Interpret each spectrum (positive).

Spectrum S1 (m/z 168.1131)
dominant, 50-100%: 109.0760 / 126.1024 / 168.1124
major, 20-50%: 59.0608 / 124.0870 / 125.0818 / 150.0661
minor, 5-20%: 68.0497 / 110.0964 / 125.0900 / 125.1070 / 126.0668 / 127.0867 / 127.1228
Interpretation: Ion C8H14N3O+, likely [M+H]+ of C8H13N3O; structure open. Elutes at 9.8 min.
Peak formulas, by exact mass: 59.0608 C2H7N2+; 68.0497 C4H6N+; 109.0760 C6H9N2+ loss of C2H5NO; 110.0964 C7H12N+ loss of CH2N2O; 124.0870 C6H10N3+ loss of C2H4O; 125.1070 C7H13N2+ loss of HNCO; 126.0668 C5H8N3O+ loss of C3H6; 126.1024 C6H12N3+ loss of C2H2O; 127.0867 C6H11N2O+ loss of C2H3N; 168.1124 C8H14N3O+ (precursor)

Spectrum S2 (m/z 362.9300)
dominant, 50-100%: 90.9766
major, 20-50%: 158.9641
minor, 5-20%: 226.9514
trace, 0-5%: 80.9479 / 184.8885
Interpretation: Reads as salt cluster ion (C2H9O10SNa6+). Elutes at 9.8 min.

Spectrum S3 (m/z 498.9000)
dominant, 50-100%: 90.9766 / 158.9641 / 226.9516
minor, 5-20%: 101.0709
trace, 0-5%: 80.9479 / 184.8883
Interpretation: Reads as salt cluster ion (C7H3O10F6Na6+). Elutes at 9.8 min.

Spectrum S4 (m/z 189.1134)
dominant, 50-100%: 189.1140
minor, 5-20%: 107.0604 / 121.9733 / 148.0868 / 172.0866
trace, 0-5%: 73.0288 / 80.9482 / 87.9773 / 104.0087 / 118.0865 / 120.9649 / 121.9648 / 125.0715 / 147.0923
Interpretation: Composition C10H13N4+; not identified further. Elutes at 9.8 min.

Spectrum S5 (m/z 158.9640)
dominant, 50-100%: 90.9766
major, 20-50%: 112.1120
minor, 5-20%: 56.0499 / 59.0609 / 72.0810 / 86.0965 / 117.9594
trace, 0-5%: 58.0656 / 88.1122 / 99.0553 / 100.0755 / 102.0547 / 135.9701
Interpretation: Likely inorganic or metal-containing ion. A better scan would help confirm this. Elutes at 9.8 min.

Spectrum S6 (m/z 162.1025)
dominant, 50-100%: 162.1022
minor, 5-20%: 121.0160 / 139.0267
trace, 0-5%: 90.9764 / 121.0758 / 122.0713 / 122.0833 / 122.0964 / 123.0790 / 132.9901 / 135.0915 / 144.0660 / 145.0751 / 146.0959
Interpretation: Composition C9H12N3+; not identified further. This ion alone may not settle the call. Elutes at 9.8 min.

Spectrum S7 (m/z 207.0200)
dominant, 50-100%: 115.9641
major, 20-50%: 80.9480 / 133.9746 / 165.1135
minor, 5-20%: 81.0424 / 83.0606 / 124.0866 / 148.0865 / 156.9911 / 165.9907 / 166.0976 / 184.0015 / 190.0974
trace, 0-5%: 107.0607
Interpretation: No formula scored well. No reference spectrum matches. Elutes at 9.8 min.

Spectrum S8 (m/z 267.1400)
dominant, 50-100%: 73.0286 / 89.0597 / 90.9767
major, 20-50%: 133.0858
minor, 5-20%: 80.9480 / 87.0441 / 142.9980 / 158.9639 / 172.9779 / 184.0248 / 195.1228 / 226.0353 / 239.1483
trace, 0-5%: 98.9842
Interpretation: Small ions: 89.0597 C4H9O2+, 87.0441 C4H7O2+, 73.0286 C3H5O2+. Possible markers: 89.0597 (polyethylene glycol unit). No formula scored well. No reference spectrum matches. Elutes at 9.8 min.

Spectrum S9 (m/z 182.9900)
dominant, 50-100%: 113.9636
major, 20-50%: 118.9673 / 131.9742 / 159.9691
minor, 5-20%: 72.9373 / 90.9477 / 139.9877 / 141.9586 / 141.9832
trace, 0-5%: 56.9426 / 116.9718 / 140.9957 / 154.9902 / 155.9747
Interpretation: Likely inorganic or metal-containing ion. Elutes at 9.9 min.

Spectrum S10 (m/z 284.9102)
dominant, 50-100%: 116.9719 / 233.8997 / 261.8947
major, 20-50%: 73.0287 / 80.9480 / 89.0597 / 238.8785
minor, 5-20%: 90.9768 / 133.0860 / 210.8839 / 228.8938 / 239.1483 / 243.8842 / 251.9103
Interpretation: Likely inorganic or metal-containing ion. Elutes at 9.9 min.

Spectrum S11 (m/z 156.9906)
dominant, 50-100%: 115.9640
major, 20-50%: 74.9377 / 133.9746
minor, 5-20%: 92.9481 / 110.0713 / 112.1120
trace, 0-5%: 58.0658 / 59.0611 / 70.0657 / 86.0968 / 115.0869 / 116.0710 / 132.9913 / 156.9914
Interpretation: Likely inorganic or metal-containing ion. Elutes at 9.9 min.

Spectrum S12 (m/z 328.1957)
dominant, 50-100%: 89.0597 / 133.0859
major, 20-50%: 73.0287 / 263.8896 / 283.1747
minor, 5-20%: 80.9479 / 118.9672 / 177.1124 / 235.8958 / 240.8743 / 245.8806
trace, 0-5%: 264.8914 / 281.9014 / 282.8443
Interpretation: Best ion formula, uncertain: C13H30NO8+. This ion alone may not settle the call. Elutes at 9.9 min.
Peak formulas, by exact mass: 73.0287 C3H5O2+; 89.0597 C4H9O2+; 133.0859 C6H13O3+; 177.1124 C8H17O4+; 283.1747 C12H27O7+ loss of CH3NO

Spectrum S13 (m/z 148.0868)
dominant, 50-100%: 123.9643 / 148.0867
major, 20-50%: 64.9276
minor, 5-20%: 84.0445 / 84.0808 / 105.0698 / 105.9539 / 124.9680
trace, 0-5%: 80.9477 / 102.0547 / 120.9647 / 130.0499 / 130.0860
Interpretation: Composition C8H10N3+; not identified further. May be an in-source fragment. Much of the strong signal is not assigned to this ion. Elutes at 9.9 min.

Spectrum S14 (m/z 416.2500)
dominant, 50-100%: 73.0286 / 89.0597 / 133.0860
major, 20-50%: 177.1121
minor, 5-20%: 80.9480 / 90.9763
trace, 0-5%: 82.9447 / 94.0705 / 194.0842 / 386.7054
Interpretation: Ion C17H38NO10+, likely [M+NH4]+ of C17H34O10; structure open. Likely class: Carboxylic acids and derivatives. Elutes at 9.9 min.
Peak formulas, by exact mass: 73.0286 C3H5O2+; 89.0597 C4H9O2+; 133.0860 C6H13O3+; 177.1121 C8H17O4+
Chance of each structure for C17H34O10 [M+NH4]+: 0.21 O=COCCOCCOCCOCCOCCOCCOCCOCCO (in silico); 0.79 something else

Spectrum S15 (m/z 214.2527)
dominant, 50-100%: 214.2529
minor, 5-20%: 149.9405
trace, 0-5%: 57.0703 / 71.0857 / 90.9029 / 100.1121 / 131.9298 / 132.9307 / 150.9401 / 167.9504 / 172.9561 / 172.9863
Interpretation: Best ion formula, uncertain: C14H32N+. Elutes at 9.9 min.

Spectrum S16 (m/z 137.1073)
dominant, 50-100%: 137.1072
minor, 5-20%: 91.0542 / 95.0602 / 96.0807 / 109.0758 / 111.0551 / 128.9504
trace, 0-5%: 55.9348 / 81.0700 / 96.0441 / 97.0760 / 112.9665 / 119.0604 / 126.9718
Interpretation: Composition C8H13N2+; not identified further. Elutes at 9.9 min.

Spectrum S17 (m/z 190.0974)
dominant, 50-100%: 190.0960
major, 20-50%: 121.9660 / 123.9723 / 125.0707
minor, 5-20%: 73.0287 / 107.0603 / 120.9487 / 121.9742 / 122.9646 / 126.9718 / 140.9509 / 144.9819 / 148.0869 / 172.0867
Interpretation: Composition C10H12N3O+; not identified further. A better scan would help confirm this. Elutes at 9.9 min.

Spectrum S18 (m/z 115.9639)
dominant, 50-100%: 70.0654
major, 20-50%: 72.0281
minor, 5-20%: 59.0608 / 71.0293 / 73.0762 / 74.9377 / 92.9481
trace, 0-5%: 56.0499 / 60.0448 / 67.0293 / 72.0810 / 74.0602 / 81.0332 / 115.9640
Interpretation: Reads as nickel adduct ion (NiC2H4NO+). A better scan would help confirm this. Elutes at 10.0 min.

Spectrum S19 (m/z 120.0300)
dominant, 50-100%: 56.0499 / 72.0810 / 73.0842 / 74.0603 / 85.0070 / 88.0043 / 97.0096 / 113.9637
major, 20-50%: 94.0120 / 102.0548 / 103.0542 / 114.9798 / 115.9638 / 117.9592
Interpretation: Precursor loses CH4O to 88.0043. No formula scored well. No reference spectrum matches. Elutes at 10.0 min.

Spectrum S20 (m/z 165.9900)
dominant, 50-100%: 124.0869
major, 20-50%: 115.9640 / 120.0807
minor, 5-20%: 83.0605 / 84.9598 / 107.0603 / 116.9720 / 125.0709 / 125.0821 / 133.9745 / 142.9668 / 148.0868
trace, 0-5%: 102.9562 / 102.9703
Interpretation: No formula scored well. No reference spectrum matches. Elutes at 10.0 min.

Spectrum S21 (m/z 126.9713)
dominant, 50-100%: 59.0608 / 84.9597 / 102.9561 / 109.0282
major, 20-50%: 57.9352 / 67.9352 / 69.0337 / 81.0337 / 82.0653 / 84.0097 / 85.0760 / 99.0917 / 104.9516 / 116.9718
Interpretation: Likely inorganic or metal-containing ion. A better scan would help confirm this. Elutes at 10.0 min.

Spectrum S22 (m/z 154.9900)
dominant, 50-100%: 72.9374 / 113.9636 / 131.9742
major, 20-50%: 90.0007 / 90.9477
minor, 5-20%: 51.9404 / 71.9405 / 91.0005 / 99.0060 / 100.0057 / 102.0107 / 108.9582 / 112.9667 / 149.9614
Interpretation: Likely inorganic or metal-containing ion. Elutes at 10.0 min.

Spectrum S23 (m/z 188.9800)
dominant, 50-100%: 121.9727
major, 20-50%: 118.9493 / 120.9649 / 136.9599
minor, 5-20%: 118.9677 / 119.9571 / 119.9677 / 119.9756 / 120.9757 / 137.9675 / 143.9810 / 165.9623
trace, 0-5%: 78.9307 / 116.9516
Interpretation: Likely inorganic or metal-containing ion. Elutes at 10.0 min.

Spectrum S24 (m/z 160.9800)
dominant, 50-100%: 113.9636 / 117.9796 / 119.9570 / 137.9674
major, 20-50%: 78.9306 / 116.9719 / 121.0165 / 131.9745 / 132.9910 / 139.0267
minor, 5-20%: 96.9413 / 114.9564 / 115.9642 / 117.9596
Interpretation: Likely inorganic or metal-containing ion. Elutes at 10.0 min.

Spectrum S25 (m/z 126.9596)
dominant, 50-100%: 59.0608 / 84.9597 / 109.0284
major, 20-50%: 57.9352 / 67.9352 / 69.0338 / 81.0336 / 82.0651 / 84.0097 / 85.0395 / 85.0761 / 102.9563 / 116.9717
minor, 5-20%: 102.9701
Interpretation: No formula scored well. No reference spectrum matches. Elutes at 10.0 min.

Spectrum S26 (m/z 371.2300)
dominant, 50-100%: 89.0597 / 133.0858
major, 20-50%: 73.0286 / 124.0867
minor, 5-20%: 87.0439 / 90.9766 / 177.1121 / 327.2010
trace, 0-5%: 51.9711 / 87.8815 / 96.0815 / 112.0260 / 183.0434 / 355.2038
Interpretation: Small ions: 133.0858 C6H13O3+, 124.0867 C6H10N3+, 89.0597 C4H9O2+, 87.0439 C4H7O2+, 73.0286 C3H5O2+. Possible markers: 133.0858 (polyethylene glycol unit), 89.0597 (polyethylene glycol unit). No formula scored well. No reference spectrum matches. Elutes at 10.0 min.

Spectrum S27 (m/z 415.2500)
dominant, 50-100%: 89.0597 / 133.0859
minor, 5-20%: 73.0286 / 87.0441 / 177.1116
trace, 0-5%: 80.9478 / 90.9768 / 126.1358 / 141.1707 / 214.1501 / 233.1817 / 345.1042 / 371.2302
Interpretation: Small ions: 133.0859 C6H13O3+, 89.0597 C4H9O2+, 87.0441 C4H7O2+, 73.0286 C3H5O2+. Possible markers: 133.0859 (polyethylene glycol unit), 89.0597 (polyethylene glycol unit). Formula candidates: C22H39O5S+ (score 0.22, explains 62%). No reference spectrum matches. Elutes at 10.0 min.

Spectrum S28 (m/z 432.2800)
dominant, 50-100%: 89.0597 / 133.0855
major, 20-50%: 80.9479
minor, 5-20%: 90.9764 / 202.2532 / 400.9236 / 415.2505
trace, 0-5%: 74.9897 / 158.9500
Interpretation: Best ion formula, uncertain: C18H42NO10+. This ion alone may not settle the call. Elutes at 10.0 min.
Peak formulas, by exact mass: 89.0597 C4H9O2+; 133.0855 C6H13O3+

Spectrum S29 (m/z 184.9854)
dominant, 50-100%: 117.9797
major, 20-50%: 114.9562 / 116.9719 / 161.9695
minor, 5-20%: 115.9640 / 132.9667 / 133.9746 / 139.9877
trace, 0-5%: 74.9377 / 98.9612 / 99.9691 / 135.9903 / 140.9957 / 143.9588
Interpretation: Likely inorganic or metal-containing ion. Elutes at 10.0 min.

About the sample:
MS platform: Q Exactive
Run type: blank
Method: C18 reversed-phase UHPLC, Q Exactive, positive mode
Title: EMP 500 Metabolomics
Accession: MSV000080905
